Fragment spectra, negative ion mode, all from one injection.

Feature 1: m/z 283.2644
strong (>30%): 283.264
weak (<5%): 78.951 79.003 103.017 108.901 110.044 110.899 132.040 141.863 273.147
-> Tentative composition C18H35O2-. tR 1.4 min. Energy setting: 35.

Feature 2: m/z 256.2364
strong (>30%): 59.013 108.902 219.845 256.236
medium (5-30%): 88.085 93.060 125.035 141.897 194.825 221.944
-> Ion formula C16H31O2-; adduct and structure open. The selected precursor is its M+1 isotope peak. The spectrum may be mixed. tR 1.5 min. Energy setting: 35.

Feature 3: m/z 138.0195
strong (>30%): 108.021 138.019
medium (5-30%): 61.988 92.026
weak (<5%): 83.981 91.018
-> Ion formula C6H4NO3-; adduct and structure open. tR 1.3 min. Energy setting: 35.

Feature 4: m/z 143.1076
strong (>30%): 59.014 [C2H3O2- (loss of C6H12)] 143.107 [C8H15O2- (precursor)]
-> Ion C8H15O2-, likely [M-H]- of C8H16O2; structure open. tR 1.3 min. Energy setting: 35.
Possible structures for C8H16O2 [M-H]- (probability): Hexyl acetate, CCCCCCOC(C)=O 0.09; octanoate, CCCCCCCC(=O)O 0.09; none of these 0.82

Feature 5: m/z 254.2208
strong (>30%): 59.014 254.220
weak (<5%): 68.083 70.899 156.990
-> Tentative composition C16H29O2-. The selected precursor is its M+1 isotope peak. tR 1.5 min. Energy setting: 35.

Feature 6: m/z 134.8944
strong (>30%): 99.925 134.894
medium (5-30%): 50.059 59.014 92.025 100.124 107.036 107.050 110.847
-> Unassigned. tR 1.4 min. Energy setting: 35.

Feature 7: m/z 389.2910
strong (>30%): 59.014 [C2H3O2-]
-> Tentative composition C21H41O6-. tR 1.4 min. Energy setting: 35.

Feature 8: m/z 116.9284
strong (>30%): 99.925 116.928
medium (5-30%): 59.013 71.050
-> No confident match or formula. tR 1.5 min. Energy setting: 35.

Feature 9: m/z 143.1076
strong (>30%): 59.014 [C2H3O2- (loss of C6H12)]
medium (5-30%): 143.107 [C8H15O2- (precursor)]
weak (<5%): 99.925
-> Ion C8H15O2-, likely [M-H]- of C8H16O2; structure open. tR 1.5 min. Energy setting: 35.
Possible structures for C8H16O2 [M-H]- (probability): Hexyl acetate, CCCCCCOC(C)=O 0.09; octanoate, CCCCCCCC(=O)O 0.09; none of these 0.82

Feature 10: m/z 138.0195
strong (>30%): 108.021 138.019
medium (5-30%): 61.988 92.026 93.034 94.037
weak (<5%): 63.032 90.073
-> Ion formula C6H4NO3-; adduct and structure open. tR 1.4 min. Energy setting: 35.

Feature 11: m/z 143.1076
strong (>30%): 59.014 [C2H3O2- (loss of C6H12)]
medium (5-30%): 143.107 [C8H15O2- (precursor)]
weak (<5%): 80.916 99.925
-> Ion C8H15O2-, likely [M-H]- of C8H16O2; structure open. tR 1.4 min. Energy setting: 35.
Possible structures for C8H16O2 [M-H]- (probability): Hexyl acetate, CCCCCCOC(C)=O 0.09; octanoate, CCCCCCCC(=O)O 0.09; none of these 0.82

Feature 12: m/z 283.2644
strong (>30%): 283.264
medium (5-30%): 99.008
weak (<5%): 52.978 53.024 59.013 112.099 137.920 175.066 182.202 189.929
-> Ion formula C18H35O2-; adduct and structure open. tR 1.3 min. Energy setting: 35.

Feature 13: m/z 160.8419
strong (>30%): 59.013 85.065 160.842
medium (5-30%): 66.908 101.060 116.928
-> Reads as inorganic or metal-containing ion. A better scan would help confirm this. tR 1.4 min. Energy setting: 35.

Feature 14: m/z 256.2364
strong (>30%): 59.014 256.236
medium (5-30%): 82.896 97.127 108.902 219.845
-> Ion C16H31O2-, likely [M-H]- of C16H32O2; structure open. The selected precursor is its M+1 isotope peak. tR 1.3 min. Energy setting: 35.

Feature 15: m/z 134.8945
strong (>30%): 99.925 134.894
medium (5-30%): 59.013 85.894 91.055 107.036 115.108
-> No confident match or formula. tR 1.3 min. Energy setting: 35.

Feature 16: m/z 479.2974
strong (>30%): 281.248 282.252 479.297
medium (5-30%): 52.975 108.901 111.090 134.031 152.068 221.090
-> Ion formula C23H45NO7P-; adduct and structure open. The selected precursor is its M+1 isotope peak. tR 1.4 min. Energy setting: 35.

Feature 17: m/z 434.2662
strong (>30%): 374.244 [C21H32N3O3- (loss of C2H4O2)]
medium (5-30%): 59.014 [C2H3O2-] 375.248
-> Ion C23H36N3O5-, likely [M+CH3COO]- of C21H33N3O3; structure open. Likely class: Benzene and substituted derivatives. tR 1.3 min. Energy setting: 35.
Possible structures for C21H33N3O3 [M+CH3COO]- (probability): CC(C)(C)C(=O)Nc1cc(NC(=O)C(C)(C)C)cc(NC(=O)C(C)(C)C)c1 0.31; N-[3,5-bis(3-methylbutanoylamino)phenyl]-3-methylbutanamide, CC(C)CC(=O)Nc1cc(NC(=O)CC(C)C)cc(NC(=O)CC(C)C)c1 0.04; none of these 0.65

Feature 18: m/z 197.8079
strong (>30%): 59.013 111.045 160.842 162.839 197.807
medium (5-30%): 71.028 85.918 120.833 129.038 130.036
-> Reads as inorganic or metal-containing ion. A better scan would help confirm this. tR 1.3 min. Energy setting: 35.

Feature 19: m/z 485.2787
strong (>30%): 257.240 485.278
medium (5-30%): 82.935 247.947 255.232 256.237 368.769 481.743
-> Tentative composition C22H44O9P-. The selected precursor is its M+2 isotope peak. tR 1.3 min. Energy setting: 35.

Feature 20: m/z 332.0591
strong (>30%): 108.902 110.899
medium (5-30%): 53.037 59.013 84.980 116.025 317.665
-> Reads as inorganic or metal-containing ion. A better scan would help confirm this. tR 1.4 min. Energy setting: 35.

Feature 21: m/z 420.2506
strong (>30%): 374.244 [C21H32N3O3- (loss of CH2O2)]
medium (5-30%): 375.248
weak (<5%): 59.013 [C2H3O2-] 152.995
-> Tentative composition C22H34N3O5-. tR 1.3 min. Energy setting: 35.

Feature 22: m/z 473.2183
strong (>30%): 59.014 [C2H3O2-]
medium (5-30%): 108.902
weak (<5%): 80.945 83.012 91.070 93.023 229.791 254.100
-> Tentative composition C26H33O8-. A better scan would help confirm this. tR 1.5 min. Energy setting: 35.

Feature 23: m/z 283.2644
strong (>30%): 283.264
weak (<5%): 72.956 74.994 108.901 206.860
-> Tentative composition C18H35O2-. tR 1.5 min. Energy setting: 35.

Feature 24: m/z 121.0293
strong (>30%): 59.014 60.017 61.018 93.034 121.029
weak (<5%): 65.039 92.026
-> Ion C7H5O2-, likely [M-H]- of C7H6O2; structure open. tR 1.3 min. Energy setting: 35.

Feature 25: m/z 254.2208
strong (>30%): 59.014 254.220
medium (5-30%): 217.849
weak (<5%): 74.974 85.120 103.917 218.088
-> Tentative composition C16H29O2-. The selected precursor is its M+1 isotope peak. tR 1.4 min. Energy setting: 35.

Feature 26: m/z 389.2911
strong (>30%): 59.014 [C2H3O2-]
weak (<5%): 92.927 108.902
-> Tentative composition C21H41O6-. tR 1.5 min. Energy setting: 35.

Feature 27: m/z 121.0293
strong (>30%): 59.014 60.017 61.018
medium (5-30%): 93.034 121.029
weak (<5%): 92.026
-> Ion C7H5O2-, likely [M-H]- of C7H6O2; structure open. tR 1.5 min. Energy setting: 35.

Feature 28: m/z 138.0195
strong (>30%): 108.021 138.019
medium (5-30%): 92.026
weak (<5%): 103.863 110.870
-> Ion formula C6H4NO3-; adduct and structure open. tR 1.4 min. Energy setting: 35.

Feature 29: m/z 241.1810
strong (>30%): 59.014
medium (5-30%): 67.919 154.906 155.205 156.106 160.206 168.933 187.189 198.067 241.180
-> Tentative composition C14H25O3-. The spectrum may be mixed. tR 1.3 min. Energy setting: 35.

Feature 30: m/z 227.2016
strong (>30%): 227.201 [C14H27O2- (precursor)]
medium (5-30%): 59.014 [C2H3O2- (loss of C12H24)]
weak (<5%): 74.037 220.025
-> Ion C14H27O2-, likely [M-H]- of C14H28O2; structure open. tR 1.4 min. Energy setting: 35.
Possible structures for C14H28O2 [M-H]- (probability): Dodecyl acetate, CCCCCCCCCCCCOC(C)=O 0.25; dodecan-6-yl acetate, CCCCCCC(CCCCC)OC(C)=O 0.03; none of these 0.72

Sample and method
Source: Vibrio cholerae
Instrument: Thermo Fusion Orbitrap
Sample: strain: N16961 background; method: hilic neg; material: bacterial cells
Dataset: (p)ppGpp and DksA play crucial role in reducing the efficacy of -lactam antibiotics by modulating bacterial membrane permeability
